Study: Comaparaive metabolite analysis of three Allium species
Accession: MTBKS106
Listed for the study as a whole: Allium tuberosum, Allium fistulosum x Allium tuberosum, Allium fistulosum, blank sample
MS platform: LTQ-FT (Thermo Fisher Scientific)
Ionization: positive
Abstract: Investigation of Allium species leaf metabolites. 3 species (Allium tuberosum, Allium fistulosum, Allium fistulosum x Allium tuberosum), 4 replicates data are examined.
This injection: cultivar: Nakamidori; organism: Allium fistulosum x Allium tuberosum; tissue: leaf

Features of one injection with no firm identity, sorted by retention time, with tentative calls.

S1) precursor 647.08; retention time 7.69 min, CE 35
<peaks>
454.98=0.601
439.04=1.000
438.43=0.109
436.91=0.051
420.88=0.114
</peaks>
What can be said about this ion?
Reads as inorganic or metal-containing ion. This scan alone may not settle the call.

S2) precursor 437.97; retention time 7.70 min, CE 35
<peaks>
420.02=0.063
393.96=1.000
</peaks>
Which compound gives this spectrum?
Reads as inorganic or metal-containing ion.

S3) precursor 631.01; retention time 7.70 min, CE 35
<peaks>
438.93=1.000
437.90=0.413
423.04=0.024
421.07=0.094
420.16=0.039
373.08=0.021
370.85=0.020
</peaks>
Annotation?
Reads as inorganic or metal-containing ion. This scan alone may not settle the call.

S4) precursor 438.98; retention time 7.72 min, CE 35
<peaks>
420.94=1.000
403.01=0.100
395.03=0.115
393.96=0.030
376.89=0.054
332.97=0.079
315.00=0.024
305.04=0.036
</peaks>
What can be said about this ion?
Reads as inorganic or metal-containing ion. This scan alone may not settle the call.

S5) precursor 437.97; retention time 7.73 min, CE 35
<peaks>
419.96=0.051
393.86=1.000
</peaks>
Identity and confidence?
Reads as inorganic or metal-containing ion.

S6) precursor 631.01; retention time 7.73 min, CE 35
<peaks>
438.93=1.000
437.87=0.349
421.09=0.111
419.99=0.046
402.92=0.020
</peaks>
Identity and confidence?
Reads as inorganic or metal-containing ion.

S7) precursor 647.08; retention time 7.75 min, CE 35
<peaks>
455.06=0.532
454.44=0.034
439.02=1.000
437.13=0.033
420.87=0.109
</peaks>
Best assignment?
Reads as inorganic or metal-containing ion. This scan alone may not settle the call.

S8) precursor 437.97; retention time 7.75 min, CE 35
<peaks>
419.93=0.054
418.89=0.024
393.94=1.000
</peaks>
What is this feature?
Reads as inorganic or metal-containing ion. This scan alone may not settle the call.
